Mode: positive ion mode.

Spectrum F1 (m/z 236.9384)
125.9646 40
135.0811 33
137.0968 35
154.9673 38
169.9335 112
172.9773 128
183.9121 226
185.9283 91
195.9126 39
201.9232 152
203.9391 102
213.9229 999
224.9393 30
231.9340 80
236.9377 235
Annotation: Reads as inorganic or metal-containing ion. It comes off at 4.6 min.

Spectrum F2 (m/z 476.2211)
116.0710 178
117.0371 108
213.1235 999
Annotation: Tentative composition C24H34N3O5S+. It comes off at 4.3 min.
Peak formulas, by exact mass: 116.0710 = C5H10NO2+ | 117.0371 = C5H9OS+ | 213.1235 = C10H17N2O3+

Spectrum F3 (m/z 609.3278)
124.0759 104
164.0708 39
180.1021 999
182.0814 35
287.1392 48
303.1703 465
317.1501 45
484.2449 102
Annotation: Likely formula C33H44N4O7 ([M+H]+, ion C33H45N4O7+). It comes off at 4.6 min.
Peak formulas, by exact mass: 124.0759 = C7H10NO+ | 180.1021 = C10H14NO2+ | 287.1392 = C16H19N2O3+ | 303.1703 = C17H23N2O3+ | 317.1501 = C17H21N2O4+ | 484.2449 = C26H34N3O6+
Ranked candidates for C33H44N4O7 [M+H]+: CCC1=C(C)C(Cc2[nH]c(Cc3[nH]c(CC4NC(=O)C(C)=C4CCO)c(C)c3CCC(=O)O)c(CCC(=O)O)c2C)NC1=O 0.30 | CC=C1C(=O)NC(Cc2[nH]c(Cc3[nH]c(=CC4NC(=O)C(C)C4CC)c(=CO)c3CCC(=O)O)c(CCC(=O)O)c2C)C1C 0.04 | CCC1C(=O)NC(Cc2[nH]c(Cc3[nH]c(C=C4NC(=O)C(C)C4CC)c(C)c3CCC(=O)O)c(CCC(=O)O)c2C)C1=CO 0.04 | other 0.62

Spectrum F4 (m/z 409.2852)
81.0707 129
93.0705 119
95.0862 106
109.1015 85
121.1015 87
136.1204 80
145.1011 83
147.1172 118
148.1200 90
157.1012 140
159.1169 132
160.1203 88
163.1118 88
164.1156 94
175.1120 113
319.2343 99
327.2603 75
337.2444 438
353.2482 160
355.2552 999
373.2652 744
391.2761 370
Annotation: Neutral losses: H2O to 391.2761, 2 H2O to 373.2652, 3 H2O to 355.2552. Fragments with one fitting formula: 163.1118 C11H15O+, 159.1169 C12H15+, 157.1012 C12H13+, 147.1172 C11H15+, 145.1011 C11H13+, 121.1015 C9H13+, 109.1015 C8H13+, 95.0862 C7H11+, 93.0705 C7H9+. Formula: undetermined. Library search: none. It comes off at 4.7 min.

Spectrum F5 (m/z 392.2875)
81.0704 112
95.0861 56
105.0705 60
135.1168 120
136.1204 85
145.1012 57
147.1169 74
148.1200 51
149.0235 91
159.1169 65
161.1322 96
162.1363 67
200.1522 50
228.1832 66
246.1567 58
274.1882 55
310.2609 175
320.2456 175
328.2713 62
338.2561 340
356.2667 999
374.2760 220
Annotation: The ion is C24H39O4+. What was isolated is the M+1 isotope of that ion. It comes off at 4.7 min.

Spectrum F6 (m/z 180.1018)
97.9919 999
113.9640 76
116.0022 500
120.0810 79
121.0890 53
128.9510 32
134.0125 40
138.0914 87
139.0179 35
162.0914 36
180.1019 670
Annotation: Tentative composition C10H14NO2+. Much of the strong signal is not assigned to this ion. It comes off at 4.2 min.

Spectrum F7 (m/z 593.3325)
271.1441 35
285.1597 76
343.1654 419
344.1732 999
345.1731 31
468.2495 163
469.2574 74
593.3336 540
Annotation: Likely formula C33H44N4O6 ([M+H]+, ion C33H45N4O6+). It comes off at 4.0 min.
Peak formulas, by exact mass: 285.1597 = C17H21N2O2+ | 343.1654 = C19H23N2O4+ | 344.1732 = C19H24N2O4+• | 468.2495 = C26H34N3O5+ | 593.3336 = C33H45N4O6+ precursor
Ranked candidates for C33H44N4O6 [M+H]+: CCC1=C(C)C(Cc2[nH]c(C=C3N=C(CC4NC(=O)C(C)C4CC)C(C)=C3CCC(=O)O)c(CCC(=O)O)c2C)NC1=O (in silico) 0.16 | other 0.84

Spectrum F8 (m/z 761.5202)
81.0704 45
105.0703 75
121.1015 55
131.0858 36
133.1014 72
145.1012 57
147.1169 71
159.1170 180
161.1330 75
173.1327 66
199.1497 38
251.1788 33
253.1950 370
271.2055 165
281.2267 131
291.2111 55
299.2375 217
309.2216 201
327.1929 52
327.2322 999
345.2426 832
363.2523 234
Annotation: Tentative composition C44H73O10+. It comes off at 4.5 min.
Peak formulas, by exact mass: 81.0704 = C6H9+ | 105.0703 = C8H9+ | 121.1015 = C9H13+ | 133.1014 = C10H13+ | 145.1012 = C11H13+ | 147.1169 = C11H15+ | 159.1170 = C12H15+ | 161.1330 = C12H17+ | 173.1327 = C13H17+ | 253.1950 = C19H25+ | 271.2055 = C19H27O+ | 281.2267 = C21H29+ | 291.2111 = C22H27+ | 299.2375 = C21H31O+ | 309.2216 = C22H29O+ | 327.2322 = C22H31O2+ | 345.2426 = C22H33O3+
Ranked candidates for C22H36O5 [2M+H]+: Dinorhyocholic acid, CC(C(=O)O)C1CCC2C3C(O)C(O)C4CC(O)CCC4(C)C3CCC12C 0.30 | Dinoravicholic acid, CC(C(=O)O)C1C(O)CC2C3C(O)CC4CC(O)CCC4(C)C3CCC21C 0.11 | other 0.59

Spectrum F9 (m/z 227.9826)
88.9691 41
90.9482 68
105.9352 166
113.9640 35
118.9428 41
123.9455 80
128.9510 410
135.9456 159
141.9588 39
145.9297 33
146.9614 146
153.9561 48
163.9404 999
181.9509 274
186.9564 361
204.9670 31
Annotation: Reads as inorganic or metal-containing ion. It comes off at 4.4 min.

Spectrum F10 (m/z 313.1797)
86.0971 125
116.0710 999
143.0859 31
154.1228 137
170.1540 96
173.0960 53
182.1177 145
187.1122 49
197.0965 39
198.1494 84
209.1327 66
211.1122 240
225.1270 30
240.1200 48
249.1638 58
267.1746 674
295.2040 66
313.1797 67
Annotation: Neutral losses: CH2O2 to 267.1746. Fragments with one fitting formula: 170.1540 C10H20NO+, 154.1228 C9H16NO+. Formula: undetermined. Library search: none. It comes off at 4.3 min.

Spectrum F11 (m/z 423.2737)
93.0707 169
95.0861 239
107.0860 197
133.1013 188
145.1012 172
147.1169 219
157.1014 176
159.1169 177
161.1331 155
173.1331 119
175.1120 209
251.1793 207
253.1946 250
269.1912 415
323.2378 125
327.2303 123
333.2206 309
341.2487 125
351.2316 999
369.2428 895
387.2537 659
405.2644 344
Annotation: Likely formula C24H38O6 ([M+H]+, ion C24H39O6+). Class: Steroids and steroid derivatives. It comes off at 4.0 min.
Peak formulas, by exact mass: 93.0707 = C7H9+ | 95.0861 = C7H11+ | 107.0860 = C8H11+ | 133.1013 = C10H13+ | 145.1012 = C11H13+ | 147.1169 = C11H15+ | 157.1014 = C12H13+ | 159.1169 = C12H15+ | 161.1331 = C12H17+ | 173.1331 = C13H17+ | 175.1120 = C12H15O+ | 323.2378 = C23H31O+ | 341.2487 = C23H33O2+ (CH6O4 lost) | 369.2428 = C24H33O3+ (3 H2O lost) | 387.2537 = C24H35O4+ (2 H2O lost) | 405.2644 = C24H37O5+ (H2O lost)
Ranked candidates for C24H38O6 [M+H]+: CC(CCC(=O)O)C1CCC2C3C(O)CC4CC(O)CCC4(C)C3C(=O)C(O)C12C 0.16 | CC(CCC(=O)O)C1CCC2C3C(=O)C(O)C4CC(O)CCC4(C)C3CC(O)C12C 0.13 | other 0.71

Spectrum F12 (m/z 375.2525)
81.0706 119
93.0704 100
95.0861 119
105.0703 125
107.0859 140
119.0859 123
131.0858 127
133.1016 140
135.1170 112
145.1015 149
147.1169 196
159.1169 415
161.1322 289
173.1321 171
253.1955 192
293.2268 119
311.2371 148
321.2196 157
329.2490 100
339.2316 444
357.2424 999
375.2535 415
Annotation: Tentatively Digitoxigenin, CC12CCC(O)CC1CCC1C2CCC2(C)C(C3=CC(=O)OC3)CCC12O or a related isomer (C23H34O4, [M+H]+). It comes off at 4.2 min.
Peak formulas, by exact mass: 81.0706 = C6H9+ | 93.0704 = C7H9+ | 95.0861 = C7H11+ | 105.0703 = C8H9+ | 107.0859 = C8H11+ | 119.0859 = C9H11+ | 131.0858 = C10H11+ | 133.1016 = C10H13+ | 135.1170 = C10H15+ | 145.1015 = C11H13+ | 147.1169 = C11H15+ | 159.1169 = C12H15+ | 161.1322 = C12H17+ | 173.1321 = C13H17+ | 253.1955 = C19H25+ | 293.2268 = C22H29+ (CH6O4 lost) | 311.2371 = C22H31O+ (CH2O2 + H2O lost) | 329.2490 = C22H33O2+ (CH2O2 lost) | 357.2424 = C23H33O3+ (H2O lost) | 375.2535 = C23H35O4+ precursor
Ranked candidates for C23H34O4 [M+H]+: Digitoxigenin, CC12CCC(O)CC1CCC1C2CCC2(C)C(C3=CC(=O)OC3)CCC12O 0.18 | CC12CCC(O)CC1CCC1C2CCC2(C)C1CCC2(O)C1=CC(=O)OC1 0.04 | other 0.78

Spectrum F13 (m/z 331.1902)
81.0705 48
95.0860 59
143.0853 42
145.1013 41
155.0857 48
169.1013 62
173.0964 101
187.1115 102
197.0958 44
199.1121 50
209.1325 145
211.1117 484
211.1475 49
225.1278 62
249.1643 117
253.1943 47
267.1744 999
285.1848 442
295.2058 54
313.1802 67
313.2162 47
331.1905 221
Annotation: Tentatively 15-Hydroxy-7-oxodehydroabietic acid, CC(C)(O)c1ccc2c(c1)C(=O)CC1C(C)(C(=O)O)CCCC21C or a related isomer (C20H26O4, [M+H]+). It comes off at 4.2 min.
Peak formulas, by exact mass: 81.0705 = C6H9+ | 95.0860 = C7H11+ | 143.0853 = C11H11+ | 145.1013 = C11H13+ | 155.0857 = C12H11+ | 169.1013 = C13H13+ | 173.0964 = C12H13O+ | 187.1115 = C13H15O+ | 197.0958 = C14H13O+ | 199.1121 = C14H15O+ | 209.1325 = C16H17+ | 211.1117 = C15H15O+ | 225.1278 = C16H17O+ | 249.1643 = C19H21+ (CH6O4 lost) | 267.1744 = C19H23O+ (CH2O2 + H2O lost) | 285.1848 = C19H25O2+ (CH2O2 lost) | 313.1802 = C20H25O3+ (H2O lost) | 331.1905 = C20H27O4+ precursor
Ranked candidates for C20H26O4 [M+H]+: 15-Hydroxy-7-oxodehydroabietic acid, CC(C)(O)c1ccc2c(c1)C(=O)CC1C(C)(C(=O)O)CCCC21C 0.24 | C=C(CO)c1ccc2c(c1)C(O)CC1C(C)(C(=O)O)CCCC21C 0.12 | other 0.64

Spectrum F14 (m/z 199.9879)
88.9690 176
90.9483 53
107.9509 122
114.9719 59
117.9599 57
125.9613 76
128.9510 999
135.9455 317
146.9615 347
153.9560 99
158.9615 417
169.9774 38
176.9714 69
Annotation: Reads as inorganic or metal-containing ion. It comes off at 4.7 min.

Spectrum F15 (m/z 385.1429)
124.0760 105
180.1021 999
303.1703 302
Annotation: Tentative formulas, best first: C17H25N2O6S+ (91% of fragment height). The first would be C17H24N2O6S as [M+H]+. If C17H25N2O6S+: fragment formulas: 303.1703 C17H23N2O3+, 180.1021 C10H14NO2+, 124.0760 C7H10NO+. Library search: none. It comes off at 4.1 min.

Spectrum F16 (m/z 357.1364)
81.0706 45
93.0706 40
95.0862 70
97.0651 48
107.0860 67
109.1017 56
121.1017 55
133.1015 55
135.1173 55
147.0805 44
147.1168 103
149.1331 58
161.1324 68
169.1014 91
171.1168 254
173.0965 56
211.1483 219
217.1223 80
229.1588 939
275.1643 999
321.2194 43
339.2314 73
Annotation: Tentative formulas, best first: C17H25O6S+ (89% of fragment height). The first would be C17H24O6S as [M+H]+. If C17H25O6S+: main product ions: 275.1643 C17H23O3+, 229.1588 C16H21O+, 217.1223 C14H17O2+, 211.1483 C16H19+, 173.0965 C12H13O+, 171.1168 C13H15+, 169.1014 C13H13+, 161.1324 C12H17+, 149.1331 C11H17+, 147.1168 C11H15+, 147.0805 C10H11O+, 135.1173 C10H15+, 133.1015 C10H13+, 121.1017 C9H13+, 109.1017 C8H13+, 107.0860 C8H11+, 97.0651 C6H9O+, 95.0862 C7H11+, 93.0706 C7H9+, 81.0706 C6H9+. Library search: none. It comes off at 4.6 min.

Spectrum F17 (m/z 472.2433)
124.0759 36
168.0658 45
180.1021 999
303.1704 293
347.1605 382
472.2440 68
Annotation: Tentative formulas, best first: C21H40NNaO7P+ (96% of fragment height). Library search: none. It comes off at 4.2 min.

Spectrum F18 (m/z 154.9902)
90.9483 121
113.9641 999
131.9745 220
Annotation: Reads as inorganic or metal-containing ion. It comes off at 4.0 min.

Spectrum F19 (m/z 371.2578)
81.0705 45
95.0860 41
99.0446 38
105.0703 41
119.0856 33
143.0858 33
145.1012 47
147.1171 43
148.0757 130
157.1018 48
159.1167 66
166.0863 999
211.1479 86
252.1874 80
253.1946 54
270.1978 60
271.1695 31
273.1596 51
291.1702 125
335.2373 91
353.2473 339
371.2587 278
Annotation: Likely formula C24H38O5 ([M+H-2H2O]+, ion C24H35O3+). Much of the strong signal is not assigned to this ion. It comes off at 4.0 min.

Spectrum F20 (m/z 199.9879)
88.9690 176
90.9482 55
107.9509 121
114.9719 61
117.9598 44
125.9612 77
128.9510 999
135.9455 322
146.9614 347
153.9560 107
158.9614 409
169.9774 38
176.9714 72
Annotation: Reads as inorganic or metal-containing ion. It comes off at 4.3 min.

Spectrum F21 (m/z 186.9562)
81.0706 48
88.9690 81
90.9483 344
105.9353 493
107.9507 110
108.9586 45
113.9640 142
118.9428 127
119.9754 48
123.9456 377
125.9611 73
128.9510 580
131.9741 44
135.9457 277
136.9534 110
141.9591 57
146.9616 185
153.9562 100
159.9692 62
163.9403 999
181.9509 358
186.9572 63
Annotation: Reads as inorganic or metal-containing ion. It comes off at 4.3 min.

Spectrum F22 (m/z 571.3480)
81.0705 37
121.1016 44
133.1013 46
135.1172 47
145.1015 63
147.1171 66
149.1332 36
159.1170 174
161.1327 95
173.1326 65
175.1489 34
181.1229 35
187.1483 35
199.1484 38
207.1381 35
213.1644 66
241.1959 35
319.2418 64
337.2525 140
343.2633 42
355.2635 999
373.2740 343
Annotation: Likely formula C30H50O10 ([M+H]+, ion C30H51O10+). Much of the strong signal is not assigned to this ion. It comes off at 4.6 min.

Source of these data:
Organism or sample type: Mus musculus
Instrument: Q Exactive
Study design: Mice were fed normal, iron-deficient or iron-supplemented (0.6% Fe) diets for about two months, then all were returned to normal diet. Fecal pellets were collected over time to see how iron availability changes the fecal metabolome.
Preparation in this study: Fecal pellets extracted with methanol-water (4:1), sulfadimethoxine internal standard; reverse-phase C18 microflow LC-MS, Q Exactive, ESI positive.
Time: day 4
Material: feces
Treatment: normal diet (control)
Method: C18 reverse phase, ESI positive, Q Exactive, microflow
Extract: methanol-water (4:1)
Diet phase: returned to normal diet
Health: healthy
Data set: 09182020 Mouse diet study microflow
